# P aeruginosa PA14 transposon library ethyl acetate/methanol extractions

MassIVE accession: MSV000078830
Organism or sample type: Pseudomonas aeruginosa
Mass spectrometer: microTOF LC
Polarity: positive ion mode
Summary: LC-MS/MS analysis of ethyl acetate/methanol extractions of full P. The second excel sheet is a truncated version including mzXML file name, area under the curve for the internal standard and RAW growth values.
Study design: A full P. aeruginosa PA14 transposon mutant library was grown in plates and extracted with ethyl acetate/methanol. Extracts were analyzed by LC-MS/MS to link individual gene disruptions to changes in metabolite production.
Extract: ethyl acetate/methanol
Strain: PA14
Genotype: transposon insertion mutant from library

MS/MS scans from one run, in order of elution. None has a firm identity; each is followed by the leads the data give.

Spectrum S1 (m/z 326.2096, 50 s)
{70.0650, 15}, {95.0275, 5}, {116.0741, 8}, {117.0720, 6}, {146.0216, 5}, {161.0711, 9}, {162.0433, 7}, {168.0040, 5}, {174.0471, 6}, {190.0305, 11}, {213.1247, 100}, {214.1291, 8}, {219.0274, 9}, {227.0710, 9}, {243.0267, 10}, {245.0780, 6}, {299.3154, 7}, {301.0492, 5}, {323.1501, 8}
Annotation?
Likely formula C16H27N3O4 ([M+H]+, ion C16H28N3O4+). Estimated probability 0.71.
Chance of each structure for C16H27N3O4 [M+H]+: 0.48 Ile-Pro-Pro, CCC(C)C(N)C(=O)N1CCCC1C(=O)N1CCCC1C(=O)O; 0.09 Leu-Pro-Pro, CC(C)CC(N)C(=O)N1CCCC1C(=O)N1CCCC1C(=O)O; 0.43 something else
Assigned peaks: 70.0650 C4H8N+; 161.0711 C9H9N2O+ loss of C7H19NO3; 213.1247 C10H17N2O3+ loss of C6H11NO

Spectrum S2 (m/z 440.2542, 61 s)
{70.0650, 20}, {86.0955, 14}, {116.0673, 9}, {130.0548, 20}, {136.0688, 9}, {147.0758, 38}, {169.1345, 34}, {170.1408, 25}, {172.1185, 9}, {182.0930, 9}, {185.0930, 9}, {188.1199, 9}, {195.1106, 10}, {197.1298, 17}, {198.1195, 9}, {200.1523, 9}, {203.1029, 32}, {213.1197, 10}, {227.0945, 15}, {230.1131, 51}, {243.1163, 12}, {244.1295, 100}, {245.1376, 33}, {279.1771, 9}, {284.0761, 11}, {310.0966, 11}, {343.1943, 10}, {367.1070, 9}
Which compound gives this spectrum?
Likely formula C20H33N5O6 ([M+H]+, ion C20H34N5O6+). A better scan would help confirm this. Estimated probability 0.78.
Chance of each structure for C20H33N5O6 [M+H]+: 0.17 CC(C)C(NC(=O)C1CCCN1)C(=O)N1CCCC1C(=O)NC(CCC(N)=O)C(=O)O (in silico); 0.83 something else
Assigned peaks: 70.0650 C4H8N+; 86.0955 C5H12N+; 147.0758 C5H11N2O3+; 169.1345 C9H17N2O+; 170.1408 C7H16N5+; 172.1185 C6H14N5O+; 182.0930 C8H12N3O2+; 185.0930 C8H13N2O3+; 197.1298 C10H17N2O2+; 203.1029 C8H15N2O4+; 213.1197 C5H17N4O5+; 227.0945 C12H11N4O+; 230.1131 C9H16N3O4+; 244.1295 C10H18N3O4+ loss of C10H16N2O2; 279.1771 C13H27O6+ loss of C7H7N5; 343.1943 C15H27N4O5+ loss of C5H7NO

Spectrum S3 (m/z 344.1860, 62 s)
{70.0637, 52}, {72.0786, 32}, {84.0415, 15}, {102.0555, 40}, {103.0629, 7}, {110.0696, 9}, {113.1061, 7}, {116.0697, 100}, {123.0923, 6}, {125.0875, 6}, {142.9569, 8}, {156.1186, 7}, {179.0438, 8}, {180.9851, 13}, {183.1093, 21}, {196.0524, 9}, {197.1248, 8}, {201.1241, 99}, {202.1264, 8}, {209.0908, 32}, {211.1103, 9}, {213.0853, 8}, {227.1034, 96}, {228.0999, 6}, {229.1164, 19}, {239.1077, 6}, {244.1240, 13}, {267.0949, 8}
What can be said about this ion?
[M+H]+ of C15H25N3O6; a weak lead is Glu-Val-Pro, CC(C)C(NC(=O)C(N)CCC(=O)O)C(=O)N1CCCC1C(=O)O or something close to it. Estimated probability 0.54.
Chance of each structure for C15H25N3O6 [M+H]+: 0.54 Glu-Val-Pro, CC(C)C(NC(=O)C(N)CCC(=O)O)C(=O)N1CCCC1C(=O)O; 0.46 something else
Assigned peaks: 70.0637 C4H8N+; 102.0555 C4H8NO2+; 110.0696 C5H8N3+; 113.1061 C6H13N2+; 116.0697 C5H10NO2+; 123.0923 C7H11N2+; 179.0438 C8H7N2O3+ loss of C7H19NO3; 201.1241 C9H17N2O3+ loss of C6H9NO3; 209.0908 C10H13N2O3+ loss of C5H13NO3; 213.0853 C9H13N2O4+ loss of C6H13NO2; 227.1034 C10H15N2O4+ loss of C5H11NO2; 229.1164 C10H17N2O4+ loss of C5H9NO2; 267.0949 C12H15N2O5+ loss of C3H11NO

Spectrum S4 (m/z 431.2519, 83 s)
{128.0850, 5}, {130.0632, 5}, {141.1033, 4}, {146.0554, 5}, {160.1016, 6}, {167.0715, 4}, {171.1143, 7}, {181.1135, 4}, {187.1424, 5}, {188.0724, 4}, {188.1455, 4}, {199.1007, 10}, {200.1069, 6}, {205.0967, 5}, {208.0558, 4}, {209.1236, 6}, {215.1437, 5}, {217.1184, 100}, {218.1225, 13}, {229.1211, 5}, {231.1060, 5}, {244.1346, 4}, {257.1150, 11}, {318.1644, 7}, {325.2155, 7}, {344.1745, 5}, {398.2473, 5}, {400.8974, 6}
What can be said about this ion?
Likely formula C19H34N4O7 ([M+H]+, ion C19H35N4O7+). Likely class: Polypeptides. A better scan would help confirm this. Estimated probability 0.86.
Assigned peaks: 141.1033 C7H13N2O+; 146.0554 C4H8N3O3+; 171.1143 C8H15N2O2+; 187.1424 C9H19N2O2+; 188.0724 C11H10NO2+; 200.1069 C13H14NO+; 205.0967 C11H13N2O2+; 208.0558 C5H10N3O6+; 209.1236 C6H17N4O4+; 215.1437 C15H19O+; 217.1184 C9H17N2O4+; 229.1211 C15H17O2+; 231.1060 C8H15N4O4+; 318.1644 C13H24N3O6+ loss of C6H11NO; 325.2155 C17H29N2O4+ loss of C2H6N2O3

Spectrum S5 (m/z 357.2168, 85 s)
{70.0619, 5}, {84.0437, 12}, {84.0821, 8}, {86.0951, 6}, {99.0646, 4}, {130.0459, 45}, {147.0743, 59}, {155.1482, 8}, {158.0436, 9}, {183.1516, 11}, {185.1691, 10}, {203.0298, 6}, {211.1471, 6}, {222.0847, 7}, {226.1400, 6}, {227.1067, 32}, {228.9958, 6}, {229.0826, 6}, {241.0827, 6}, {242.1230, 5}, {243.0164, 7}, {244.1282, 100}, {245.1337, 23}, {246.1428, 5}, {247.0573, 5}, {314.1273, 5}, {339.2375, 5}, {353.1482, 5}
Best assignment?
[M+H]+ of C16H28N4O5; a weak lead is Ile-Pro-Gln, CCC(C)C(N)C(=O)N1CCCC1C(=O)NC(CCC(N)=O)C(=O)O or something close to it. Estimated probability 0.52.
Chance of each structure for C16H28N4O5 [M+H]+: 0.26 Ile-Pro-Gln, CCC(C)C(N)C(=O)N1CCCC1C(=O)NC(CCC(N)=O)C(=O)O; 0.15 Leu-Pro-Gln, CC(C)CC(N)C(=O)N1CCCC1C(=O)NC(CCC(N)=O)C(=O)O; 0.59 something else
Assigned peaks: 84.0437 C4H6NO+; 84.0821 C5H10N+; 86.0951 C5H12N+; 158.0436 C6H8NO4+ loss of C10H21N3O; 226.1400 C7H20N3O5+ loss of C9H9N; 229.0826 C9H13N2O5+ loss of C7H16N2; 241.0827 C10H13N2O5+ loss of C6H16N2; 244.1282 C10H18N3O4+ loss of C6H11NO; 246.1428 C10H20N3O4+ loss of C6H9NO

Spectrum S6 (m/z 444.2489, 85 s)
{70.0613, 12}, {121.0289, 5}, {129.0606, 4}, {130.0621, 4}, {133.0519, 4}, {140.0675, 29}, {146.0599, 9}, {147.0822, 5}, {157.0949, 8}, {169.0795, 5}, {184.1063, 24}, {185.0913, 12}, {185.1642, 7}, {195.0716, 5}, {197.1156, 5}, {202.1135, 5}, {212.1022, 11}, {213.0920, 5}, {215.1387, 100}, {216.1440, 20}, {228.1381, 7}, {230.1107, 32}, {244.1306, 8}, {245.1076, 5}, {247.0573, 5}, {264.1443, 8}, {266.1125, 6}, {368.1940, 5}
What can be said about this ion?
Likely formula C19H33N5O7 ([M+H]+, ion C19H34N5O7+). Estimated probability 0.82.
Chance of each structure for C19H33N5O7 [M+H]+: 0.14 CC(C)C(NC(=O)C1CCCN1C(=O)C(NC(=O)C(N)CCC(N)=O)C(C)O)C(=O)O (in silico); 0.03 CC(C)C(NC(=O)C1CCCN1C(=O)C(CCC(N)=O)NC(=O)C(N)C(C)O)C(=O)O (in silico); 0.83 something else
Assigned peaks: 121.0289 C7H5O2+; 130.0621 C4H8N3O2+; 133.0519 C6H5N4+; 146.0599 C9H8NO+; 147.0822 C10H11O+; 184.1063 C8H14N3O2+; 185.0913 C8H13N2O3+; 185.1642 C10H21N2O+; 195.0716 C4H11N4O5+; 212.1022 C9H14N3O3+; 213.0920 C14H13O2+; 215.1387 C10H19N2O3+; 228.1381 C15H18NO+; 245.1076 C5H17N4O7+ loss of C14H17N; 247.0573 C8H11N2O7+ loss of C11H23N3; 368.1940 C16H26N5O5+ loss of C3H8O2

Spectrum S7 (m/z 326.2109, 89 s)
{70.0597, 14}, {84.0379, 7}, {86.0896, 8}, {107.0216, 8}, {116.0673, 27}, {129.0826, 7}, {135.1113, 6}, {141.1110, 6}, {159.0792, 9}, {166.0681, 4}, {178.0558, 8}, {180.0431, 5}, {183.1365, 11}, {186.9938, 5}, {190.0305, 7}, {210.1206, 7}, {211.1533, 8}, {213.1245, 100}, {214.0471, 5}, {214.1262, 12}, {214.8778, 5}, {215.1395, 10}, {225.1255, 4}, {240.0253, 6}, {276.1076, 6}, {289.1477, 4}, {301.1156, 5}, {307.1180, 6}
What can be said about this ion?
[M+H]+ of C16H27N3O4; a weak lead is Ile-Pro-Pro, CCC(C)C(N)C(=O)N1CCCC1C(=O)N1CCCC1C(=O)O or something close to it. A better scan would help confirm this. Estimated probability 0.51.
Chance of each structure for C16H27N3O4 [M+H]+: 0.31 Ile-Pro-Pro, CCC(C)C(N)C(=O)N1CCCC1C(=O)N1CCCC1C(=O)O; 0.27 Leu-Pro-Pro, CC(C)CC(N)C(=O)N1CCCC1C(=O)N1CCCC1C(=O)O; 0.42 something else
Assigned peaks: 135.1113 C5H15N2O2+ loss of C11H13NO2; 213.1245 C10H17N2O3+ loss of C6H11NO; 215.1395 C10H19N2O3+ loss of C6H9NO

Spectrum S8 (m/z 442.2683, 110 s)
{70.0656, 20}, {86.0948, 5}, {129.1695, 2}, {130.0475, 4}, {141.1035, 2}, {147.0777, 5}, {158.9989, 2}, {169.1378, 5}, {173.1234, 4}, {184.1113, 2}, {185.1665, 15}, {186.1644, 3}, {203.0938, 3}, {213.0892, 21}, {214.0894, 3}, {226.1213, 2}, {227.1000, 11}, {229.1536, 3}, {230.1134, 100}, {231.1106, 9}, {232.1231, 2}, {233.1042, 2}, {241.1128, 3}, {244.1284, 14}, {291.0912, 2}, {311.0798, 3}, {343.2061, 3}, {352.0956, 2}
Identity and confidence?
Likely formula C20H35N5O6 ([M+H]+, ion C20H36N5O6+). A better scan would help confirm this. Estimated probability 0.79.
Assigned peaks: 70.0656 C4H8N+; 86.0948 C5H12N+; 147.0777 C5H11N2O3+; 185.1665 C10H21N2O+; 230.1134 C9H16N3O4+; 244.1284 C10H18N3O4+ loss of C10H18N2O2

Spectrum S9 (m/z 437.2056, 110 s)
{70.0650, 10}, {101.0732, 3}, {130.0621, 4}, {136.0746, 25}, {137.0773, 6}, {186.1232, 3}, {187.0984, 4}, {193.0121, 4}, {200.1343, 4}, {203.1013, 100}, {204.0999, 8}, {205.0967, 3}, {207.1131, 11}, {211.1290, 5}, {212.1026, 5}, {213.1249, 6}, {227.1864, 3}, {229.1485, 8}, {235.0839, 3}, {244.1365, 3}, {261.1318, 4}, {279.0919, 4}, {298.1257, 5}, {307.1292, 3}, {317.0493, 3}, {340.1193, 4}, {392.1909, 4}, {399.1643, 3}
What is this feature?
Likely formula C20H28N4O7 ([M+H]+, ion C20H29N4O7+). A better scan would help confirm this. Estimated probability 0.88.
Chance of each structure for C20H28N4O7 [M+H]+: 0.08 CC(NC(=O)C(N)Cc1ccc(O)cc1)C(=O)N1CCCC1C(=O)NC(CO)C(=O)O (in silico); 0.05 CC(N)C(=O)NC(Cc1ccc(O)cc1)C(=O)N1CCCC1C(=O)NC(CO)C(=O)O (in silico); 0.87 something else
Assigned peaks: 70.0650 C4H8N+; 130.0621 C4H8N3O2+; 136.0746 C8H10NO+; 193.0121 C9H5O5+; 203.1013 C8H15N2O4+; 207.1131 C11H15N2O2+; 211.1290 C7H19N2O5+; 212.1026 C9H14N3O3+; 279.0919 C8H15N4O7+ loss of C12H14; 298.1257 C14H20NO6+ loss of C6H9N3O; 340.1193 C19H18NO5+ loss of CH11N3O2

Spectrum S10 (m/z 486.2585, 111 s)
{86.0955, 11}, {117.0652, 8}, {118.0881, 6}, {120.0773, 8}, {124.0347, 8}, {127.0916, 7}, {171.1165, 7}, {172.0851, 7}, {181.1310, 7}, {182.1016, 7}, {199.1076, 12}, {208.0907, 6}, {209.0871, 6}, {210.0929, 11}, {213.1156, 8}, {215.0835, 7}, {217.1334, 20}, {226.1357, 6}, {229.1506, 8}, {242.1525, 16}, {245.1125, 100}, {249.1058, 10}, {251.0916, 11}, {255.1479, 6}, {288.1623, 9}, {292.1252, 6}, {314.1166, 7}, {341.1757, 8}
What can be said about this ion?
Likely formula C21H35N5O8 ([M+H]+, ion C21H36N5O8+). A better scan would help confirm this. Estimated probability 0.87.
Chance of each structure for C21H35N5O8 [M+H]+: 0.08 CC(C)CC(N)C(=O)NC(CCC(N)=O)C(=O)N1CCCC1C(=O)NC(CCC(=O)O)C(=O)O (in silico); 0.05 CCC(C)C(N)C(=O)NC(CCC(N)=O)C(=O)N1CCCC1C(=O)NC(CCC(=O)O)C(=O)O (in silico); 0.87 something else
Assigned peaks: 86.0955 C5H12N+; 117.0652 C4H9N2O2+; 118.0881 C5H12NO2+; 120.0773 C3H10N3O2+; 171.1165 C13H15+; 172.0851 C10H10N3+; 181.1310 C5H17N4O3+; 199.1076 C9H15N2O3+; 208.0907 C6H14N3O5+; 209.0871 C5H13N4O5+; 210.0929 C14H12NO+; 217.1334 C13H17N2O+; 226.1357 C14H16N3+; 245.1125 C10H17N2O5+; 249.1058 C9H17N2O6+; 292.1252 C9H18N5O6+ loss of C12H18O2

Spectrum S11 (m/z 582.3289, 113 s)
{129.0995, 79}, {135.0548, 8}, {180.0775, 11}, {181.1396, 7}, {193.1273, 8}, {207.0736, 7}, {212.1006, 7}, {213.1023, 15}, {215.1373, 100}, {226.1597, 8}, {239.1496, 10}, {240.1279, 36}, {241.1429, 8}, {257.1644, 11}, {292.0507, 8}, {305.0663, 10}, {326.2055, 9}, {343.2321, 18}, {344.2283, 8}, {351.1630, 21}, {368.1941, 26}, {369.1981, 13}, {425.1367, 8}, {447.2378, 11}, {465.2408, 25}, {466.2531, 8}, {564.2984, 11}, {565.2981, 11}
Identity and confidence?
Likely formula C26H43N7O8 ([M+H]+, ion C26H44N7O8+). A better scan would help confirm this. Estimated probability 0.92.
Chance of each structure for C26H43N7O8 [M+H]+: 0.15 CC(C)C(NC(=O)C1CCCN1C(=O)C(CCCCN)NC(=O)C(CCC(N)=O)NC(=O)C1CCC(=O)N1)C(=O)O (in silico); 0.85 something else
Assigned peaks: 135.0548 C7H7N2O+; 180.0775 C8H10N3O2+; 213.1023 C13H13N2O+; 240.1279 C6H18N5O5+; 257.1644 C16H21N2O+; 368.1941 C16H26N5O5+; 425.1367 C16H21N6O8+ loss of C10H23N; 465.2408 C21H33N6O6+ loss of C5H11NO2; 565.2981 C26H41N6O8+ loss of NH3

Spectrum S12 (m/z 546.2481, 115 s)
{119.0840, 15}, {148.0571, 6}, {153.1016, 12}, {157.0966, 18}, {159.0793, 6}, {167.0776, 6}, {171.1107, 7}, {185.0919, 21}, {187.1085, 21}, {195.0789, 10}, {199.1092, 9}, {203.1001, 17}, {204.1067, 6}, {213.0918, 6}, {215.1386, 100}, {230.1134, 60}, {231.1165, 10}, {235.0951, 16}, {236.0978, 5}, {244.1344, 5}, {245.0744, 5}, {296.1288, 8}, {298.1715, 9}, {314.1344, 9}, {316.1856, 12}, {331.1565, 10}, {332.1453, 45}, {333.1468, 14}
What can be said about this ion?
Likely formula C22H35N5O11 ([M+H]+, ion C22H36N5O11+). A better scan would help confirm this. Estimated probability 0.92.
Chance of each structure for C22H35N5O11 [M+H]+: 0.19 CC(C)C(NC(=O)C(N)CC(=O)O)C(=O)N1CCCC1C(=O)NC(CO)C(=O)NC(CCC(=O)O)C(=O)O (in silico); 0.81 something else
Assigned peaks: 119.0840 C9H11+; 153.1016 C8H13N2O+; 157.0966 C7H13N2O2+; 159.0793 C11H11O+; 185.0919 C8H13N2O3+; 187.1085 C8H15N2O3+; 199.1092 C9H15N2O3+; 204.1067 C6H14N5O3+; 213.0918 C14H13O2+; 215.1386 C10H19N2O3+; 230.1134 C9H16N3O4+; 244.1344 C15H18NO2+; 296.1288 C18H18NO3+; 298.1715 C9H24N5O6+; 314.1344 C13H20N3O6+

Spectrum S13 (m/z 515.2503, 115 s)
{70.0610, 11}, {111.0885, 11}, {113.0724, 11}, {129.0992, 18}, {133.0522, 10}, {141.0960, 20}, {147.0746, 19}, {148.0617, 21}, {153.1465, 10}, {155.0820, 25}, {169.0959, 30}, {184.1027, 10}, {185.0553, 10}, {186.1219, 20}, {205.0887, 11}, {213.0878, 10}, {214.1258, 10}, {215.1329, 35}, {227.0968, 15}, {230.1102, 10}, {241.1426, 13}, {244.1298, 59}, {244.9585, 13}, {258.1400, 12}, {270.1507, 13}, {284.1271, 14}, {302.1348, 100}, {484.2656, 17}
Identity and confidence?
Likely formula C21H34N6O9 ([M+H]+, ion C21H35N6O9+). A better scan would help confirm this. Estimated probability 0.92.
Chance of each structure for C21H34N6O9 [M+H]+: 0.19 CC(C)C(NC(=O)C(N)CC(N)=O)C(=O)N1CCCC1C(=O)NCC(=O)NC(CCC(=O)O)C(=O)O (in silico); 0.81 something else
Assigned peaks: 113.0724 C5H9N2O+; 155.0820 C7H11N2O2+; 227.0968 C5H15N4O6+; 244.1298 C10H18N3O4+; 258.1400 C6H20N5O6+; 270.1507 C17H20NO2+; 284.1271 C12H18N3O5+; 302.1348 C12H20N3O6+

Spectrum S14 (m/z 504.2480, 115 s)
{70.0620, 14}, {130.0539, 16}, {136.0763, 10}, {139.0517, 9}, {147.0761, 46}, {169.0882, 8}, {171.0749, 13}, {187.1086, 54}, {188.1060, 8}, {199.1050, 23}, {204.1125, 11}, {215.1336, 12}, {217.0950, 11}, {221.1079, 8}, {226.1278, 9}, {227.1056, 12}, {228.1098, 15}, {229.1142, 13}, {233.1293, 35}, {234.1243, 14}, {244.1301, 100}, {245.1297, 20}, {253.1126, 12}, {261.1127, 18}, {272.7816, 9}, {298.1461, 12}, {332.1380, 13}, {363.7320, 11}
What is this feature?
Likely formula C24H33N5O7 ([M+H]+, ion C24H34N5O7+). A better scan would help confirm this. Estimated probability 0.86.
Chance of each structure for C24H33N5O7 [M+H]+: 0.18 NC(=O)CCC(NC(=O)C1CCCN1C(=O)C(Cc1ccc(O)cc1)NC(=O)C1CCCN1)C(=O)O (in silico); 0.82 something else
Assigned peaks: 136.0763 C8H10NO+; 139.0517 C6H7N2O2+; 147.0761 C5H11N2O3+; 187.1086 C8H15N2O3+; 188.1060 C12H14NO+; 199.1050 C4H15N4O5+; 204.1125 C11H14N3O+; 221.1079 C15H13N2+; 227.1056 C15H15O2+; 229.1142 C5H17N4O6+; 233.1293 C13H17N2O2+; 234.1243 C12H16N3O2+; 244.1301 C10H18N3O4+; 253.1126 C7H17N4O6+; 332.1380 C15H18N5O4+ loss of C9H16O3

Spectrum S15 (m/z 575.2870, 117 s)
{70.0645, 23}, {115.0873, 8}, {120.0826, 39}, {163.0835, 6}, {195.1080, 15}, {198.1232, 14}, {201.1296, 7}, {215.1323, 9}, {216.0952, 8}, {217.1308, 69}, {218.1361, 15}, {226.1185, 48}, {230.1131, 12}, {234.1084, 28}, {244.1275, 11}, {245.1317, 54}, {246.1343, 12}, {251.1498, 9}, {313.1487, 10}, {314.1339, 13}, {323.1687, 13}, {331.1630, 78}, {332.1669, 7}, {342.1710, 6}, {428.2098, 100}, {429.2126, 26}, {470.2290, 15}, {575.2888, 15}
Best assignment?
[M+H]+ of C27H38N6O8; a weak lead is NC(=O)CCC(NC(=O)C1CCCN1C(=O)C1CCCN1C(=O)C(N)Cc1ccccc1)C(=O)NC(CO)C(=O)O or something close to it. A better scan would help confirm this. Estimated probability 0.55.
Chance of each structure for C27H38N6O8 [M+H]+: 0.55 NC(=O)CCC(NC(=O)C1CCCN1C(=O)C1CCCN1C(=O)C(N)Cc1ccccc1)C(=O)NC(CO)C(=O)O; 0.45 something else
Assigned peaks: 70.0645 C4H8N+; 115.0873 C5H11N2O+; 120.0826 C8H10N+; 163.0835 C4H11N4O3+; 195.1080 C5H15N4O4+; 198.1232 C9H16N3O2+; 201.1296 C14H17O+; 217.1308 C8H17N4O3+; 226.1185 C10H16N3O3+; 230.1131 C9H16N3O4+; 234.1084 C8H16N3O5+; 245.1317 C19H17+; 342.1710 C20H24NO4+; 575.2888 C27H39N6O8+ precursor

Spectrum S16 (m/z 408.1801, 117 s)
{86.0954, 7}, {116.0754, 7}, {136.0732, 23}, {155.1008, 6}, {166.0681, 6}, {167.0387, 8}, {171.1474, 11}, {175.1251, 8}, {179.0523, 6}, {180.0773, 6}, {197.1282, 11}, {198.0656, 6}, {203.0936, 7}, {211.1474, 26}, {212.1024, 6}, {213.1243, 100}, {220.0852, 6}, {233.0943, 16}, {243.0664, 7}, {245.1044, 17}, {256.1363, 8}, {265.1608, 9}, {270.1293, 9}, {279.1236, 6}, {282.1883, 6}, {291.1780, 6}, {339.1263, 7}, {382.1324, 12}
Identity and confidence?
Best ion formula, uncertain: C19H26N3O7+. A better scan would help confirm this. Estimated probability 0.80.
Chance of each structure for C19H25N3O7 [M+H]+: 0.14 Tyr-Pro-Glu, NC(Cc1ccc(O)cc1)C(=O)N1CCCC1C(=O)NC(CCC(=O)O)C(=O)O; 0.03 Tyr-Glu-Pro, NC(Cc1ccc(O)cc1)C(=O)NC(CCC(=O)O)C(=O)N1CCCC1C(=O)O; 0.83 something else
Assigned peaks: 86.0954 C5H12N+; 171.1474 C9H19N2O+; 180.0773 C8H10N3O2+; 197.1282 C10H17N2O2+; 198.0656 C11H8N3O+; 211.1474 C16H19+ loss of C3H7N3O7; 212.1024 C9H14N3O3+ loss of C10H12O4; 213.1243 C10H17N2O3+ loss of C9H9NO4; 220.0852 C14H10N3+ loss of C5H16O7; 243.0664 C14H11O4+ loss of C5H15N3O3; 270.1293 C8H20N3O7+ loss of C11H6; 279.1236 C15H19O5+ loss of C4H7N3O2

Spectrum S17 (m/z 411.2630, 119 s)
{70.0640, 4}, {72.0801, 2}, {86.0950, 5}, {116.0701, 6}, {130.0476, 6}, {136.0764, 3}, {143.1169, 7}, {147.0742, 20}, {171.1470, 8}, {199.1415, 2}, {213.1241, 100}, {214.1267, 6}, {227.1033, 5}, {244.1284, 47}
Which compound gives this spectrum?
[M+H]+ of C20H34N4O5; a weak lead is CC(C)C(N)C(=O)NC(C(=O)N1CCCC1C(=O)N1CCCC1C(=O)O)C(C)C or something close to it. Estimated probability 0.70.
Chance of each structure for C20H34N4O5 [M+H]+: 0.70 CC(C)C(N)C(=O)NC(C(=O)N1CCCC1C(=O)N1CCCC1C(=O)O)C(C)C; 0.30 something else
Assigned peaks: 70.0640 C4H8N+; 86.0950 C5H12N+; 116.0701 C5H10NO2+; 143.1169 C7H15N2O+; 213.1241 C10H17N2O3+ loss of C10H18N2O2; 227.1033 C10H15N2O4+ loss of C10H20N2O; 244.1284 C10H18N3O4+ loss of C10H17NO

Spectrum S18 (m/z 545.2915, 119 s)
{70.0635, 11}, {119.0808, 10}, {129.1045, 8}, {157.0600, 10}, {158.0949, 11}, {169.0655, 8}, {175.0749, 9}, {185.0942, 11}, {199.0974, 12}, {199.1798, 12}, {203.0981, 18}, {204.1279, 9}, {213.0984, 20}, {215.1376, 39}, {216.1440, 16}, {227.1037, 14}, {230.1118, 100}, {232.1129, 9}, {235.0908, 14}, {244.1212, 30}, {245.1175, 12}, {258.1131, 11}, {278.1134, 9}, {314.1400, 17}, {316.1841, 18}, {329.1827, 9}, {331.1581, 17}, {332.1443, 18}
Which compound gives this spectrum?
Likely formula C23H40N6O9 ([M+H]+, ion C23H41N6O9+). A better scan would help confirm this. Estimated probability 0.91.
Chance of each structure for C23H40N6O9 [M+H]+: 0.19 CC(C)C(NC(=O)C1CCCN1C(=O)C(NC(=O)C(CCC(N)=O)NC(=O)C(N)C(C)O)C(C)O)C(=O)O (in silico); 0.81 something else
Assigned peaks: 70.0635 C4H8N+; 119.0808 C4H11N2O2+; 157.0600 C6H9N2O3+; 158.0949 C11H12N+; 169.0655 C12H9O+; 175.0749 C11H11O2+; 199.1798 C11H23N2O+; 232.1129 C17H14N+; 235.0908 C8H15N2O6+; 244.1212 C12H14N5O+; 258.1131 C15H16NO3+; 278.1134 C13H16N3O4+

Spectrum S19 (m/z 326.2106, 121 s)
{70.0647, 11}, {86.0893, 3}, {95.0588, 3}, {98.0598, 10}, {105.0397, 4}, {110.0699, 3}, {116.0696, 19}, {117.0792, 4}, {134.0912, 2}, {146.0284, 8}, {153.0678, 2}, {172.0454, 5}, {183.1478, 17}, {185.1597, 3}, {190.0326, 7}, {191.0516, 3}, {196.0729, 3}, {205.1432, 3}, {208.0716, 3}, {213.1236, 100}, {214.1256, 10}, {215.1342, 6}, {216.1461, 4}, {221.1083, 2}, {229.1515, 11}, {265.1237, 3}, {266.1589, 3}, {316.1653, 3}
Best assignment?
Best ion formula, uncertain: C16H28N3O4+. A better scan would help confirm this. Estimated probability 0.76.
Chance of each structure for C16H27N3O4 [M+H]+: 0.22 Ile-Pro-Pro, CCC(C)C(N)C(=O)N1CCCC1C(=O)N1CCCC1C(=O)O; 0.22 Leu-Pro-Pro, CC(C)CC(N)C(=O)N1CCCC1C(=O)N1CCCC1C(=O)O; 0.56 something else
Assigned peaks: 70.0647 C4H8N+; 98.0598 C5H8NO+; 116.0696 C5H10NO2+; 183.1478 C10H19N2O+ loss of C6H9NO3; 213.1236 C10H17N2O3+ loss of C6H11NO
